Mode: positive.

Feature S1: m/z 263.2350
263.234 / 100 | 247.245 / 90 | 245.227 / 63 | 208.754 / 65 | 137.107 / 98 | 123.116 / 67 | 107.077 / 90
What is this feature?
Tentative composition C18H31O+. A better scan would help confirm this. Eluted at 459 s.

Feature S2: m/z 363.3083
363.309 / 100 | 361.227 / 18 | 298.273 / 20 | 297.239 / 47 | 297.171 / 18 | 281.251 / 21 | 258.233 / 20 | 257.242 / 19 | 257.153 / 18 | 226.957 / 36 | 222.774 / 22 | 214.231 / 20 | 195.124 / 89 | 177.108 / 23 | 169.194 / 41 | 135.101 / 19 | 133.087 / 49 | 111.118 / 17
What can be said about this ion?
Fragment formulas: 195.124 C8H19O5+, 169.194 C12H25+, 135.101 C6H15O3+, 111.118 C8H15+. Tentatively 3,6,9,12-Tetraoxatetracosan-1-ol, CCCCCCCCCCCCOCCOCCOCCOCCO or a related isomer (C20H42O5, [M+H]+). Eluted at 411 s.

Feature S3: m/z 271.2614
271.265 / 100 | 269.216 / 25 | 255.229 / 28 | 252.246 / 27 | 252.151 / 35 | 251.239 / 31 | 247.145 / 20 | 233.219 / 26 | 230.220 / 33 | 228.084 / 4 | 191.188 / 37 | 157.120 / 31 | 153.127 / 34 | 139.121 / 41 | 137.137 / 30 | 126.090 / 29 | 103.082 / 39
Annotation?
Tentative composition C17H35O2+. A better scan would help confirm this. Some main peaks are unassigned, so the spectrum may be mixed. Eluted at 479 s.

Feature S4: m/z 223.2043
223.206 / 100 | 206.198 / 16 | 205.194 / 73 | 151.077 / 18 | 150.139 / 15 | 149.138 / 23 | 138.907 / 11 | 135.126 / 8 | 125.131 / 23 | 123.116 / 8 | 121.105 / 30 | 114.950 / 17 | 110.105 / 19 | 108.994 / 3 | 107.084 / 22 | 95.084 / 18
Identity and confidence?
Tentative composition C15H27O+. A better scan would help confirm this. Eluted at 423 s.

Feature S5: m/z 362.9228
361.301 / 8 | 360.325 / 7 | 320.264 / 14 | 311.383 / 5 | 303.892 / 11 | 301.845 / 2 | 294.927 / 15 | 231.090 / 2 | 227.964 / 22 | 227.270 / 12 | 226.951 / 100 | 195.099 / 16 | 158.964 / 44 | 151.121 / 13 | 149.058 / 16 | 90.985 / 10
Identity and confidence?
Likely inorganic or metal-containing ion. A better scan would help confirm this. Confidence 0.74. Eluted at 529 s.

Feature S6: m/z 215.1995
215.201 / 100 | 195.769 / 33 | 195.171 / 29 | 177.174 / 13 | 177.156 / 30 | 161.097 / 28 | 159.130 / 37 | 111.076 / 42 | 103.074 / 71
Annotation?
Tentative composition C13H27O2+. A better scan would help confirm this. Eluted at 409 s.

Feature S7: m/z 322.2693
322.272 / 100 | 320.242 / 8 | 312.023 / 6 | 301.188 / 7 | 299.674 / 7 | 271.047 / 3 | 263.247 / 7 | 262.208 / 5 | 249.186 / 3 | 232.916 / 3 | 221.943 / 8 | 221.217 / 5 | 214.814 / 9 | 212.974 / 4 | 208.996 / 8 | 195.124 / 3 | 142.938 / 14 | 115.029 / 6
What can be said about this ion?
Tentative composition C18H37NNaO2+. Another ion of the same compound would help confirm this. Eluted at 340 s.

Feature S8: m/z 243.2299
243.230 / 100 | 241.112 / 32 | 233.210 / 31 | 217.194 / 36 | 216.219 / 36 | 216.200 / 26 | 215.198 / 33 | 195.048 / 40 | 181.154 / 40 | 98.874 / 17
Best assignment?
Tentative composition C15H31O2+. A better scan would help confirm this. Some main peaks are unassigned, so the spectrum may be mixed. Eluted at 485 s.

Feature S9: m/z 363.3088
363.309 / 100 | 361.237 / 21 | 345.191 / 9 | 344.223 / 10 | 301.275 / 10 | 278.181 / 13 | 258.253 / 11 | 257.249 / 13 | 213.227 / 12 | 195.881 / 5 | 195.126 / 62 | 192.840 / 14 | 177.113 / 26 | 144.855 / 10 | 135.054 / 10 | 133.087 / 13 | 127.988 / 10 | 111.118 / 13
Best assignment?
Fragments: 301.275 C18H37O3+, 257.249 C16H33O2+, 111.118 C8H15+. Tentative composition C20H43O5+. Eluted at 364 s.

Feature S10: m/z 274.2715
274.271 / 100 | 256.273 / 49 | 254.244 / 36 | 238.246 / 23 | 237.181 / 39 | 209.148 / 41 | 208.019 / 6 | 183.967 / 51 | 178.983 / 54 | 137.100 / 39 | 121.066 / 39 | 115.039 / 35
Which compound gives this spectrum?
Tentative composition C16H36NO2+. A better scan would help confirm this. Some main peaks are unassigned, so the spectrum may be mixed. Eluted at 318 s.

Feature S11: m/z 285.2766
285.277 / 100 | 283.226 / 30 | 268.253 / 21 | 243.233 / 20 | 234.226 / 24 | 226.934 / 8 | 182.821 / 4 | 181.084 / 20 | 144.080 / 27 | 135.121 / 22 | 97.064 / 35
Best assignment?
Tentative composition C18H37O2+. A better scan would help confirm this. Eluted at 504 s.

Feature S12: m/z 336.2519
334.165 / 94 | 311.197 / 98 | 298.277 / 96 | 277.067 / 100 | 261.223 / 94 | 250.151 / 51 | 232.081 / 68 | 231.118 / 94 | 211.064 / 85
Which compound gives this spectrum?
Tentative composition C18H35NNaO3+. Another ion of the same compound would help confirm this. Some main peaks are unassigned, so the spectrum may be mixed. Eluted at 291 s.

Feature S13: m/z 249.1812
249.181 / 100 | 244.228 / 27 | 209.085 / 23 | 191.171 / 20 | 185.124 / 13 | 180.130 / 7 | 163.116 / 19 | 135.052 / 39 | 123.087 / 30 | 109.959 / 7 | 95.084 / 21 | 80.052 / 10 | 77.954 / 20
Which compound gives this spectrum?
Ion formula C14H26NaO2+; adduct and structure open. Another ion of the same compound would help confirm this. Some main peaks are unassigned, so the spectrum may be mixed. Eluted at 401 s.

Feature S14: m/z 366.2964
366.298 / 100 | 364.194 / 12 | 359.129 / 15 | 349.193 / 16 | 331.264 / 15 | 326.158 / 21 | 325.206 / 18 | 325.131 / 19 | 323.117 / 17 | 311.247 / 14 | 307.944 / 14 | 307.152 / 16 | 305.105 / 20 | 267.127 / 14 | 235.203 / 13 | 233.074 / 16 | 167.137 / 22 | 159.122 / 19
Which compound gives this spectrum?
Tentative composition C20H41NNaO3+. Another ion of the same compound would help confirm this. Some main peaks are unassigned, so the spectrum may be mixed. Eluted at 335 s.

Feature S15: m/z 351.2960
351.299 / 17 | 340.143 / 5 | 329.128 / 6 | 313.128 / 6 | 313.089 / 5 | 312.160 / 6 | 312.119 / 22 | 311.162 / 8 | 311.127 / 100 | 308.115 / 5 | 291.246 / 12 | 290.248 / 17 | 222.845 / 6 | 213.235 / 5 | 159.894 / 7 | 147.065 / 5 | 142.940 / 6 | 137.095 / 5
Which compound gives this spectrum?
Tentative composition C19H40N2NaO2+. Another ion of the same compound would help confirm this. Some main peaks are unassigned, so the spectrum may be mixed. Eluted at 328 s.

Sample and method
Organism: Homo sapiens
Acquired on: maXis
Preparation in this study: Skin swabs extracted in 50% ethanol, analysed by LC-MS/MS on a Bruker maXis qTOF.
Run details: material: facial skin swab; time: day 9
Dataset: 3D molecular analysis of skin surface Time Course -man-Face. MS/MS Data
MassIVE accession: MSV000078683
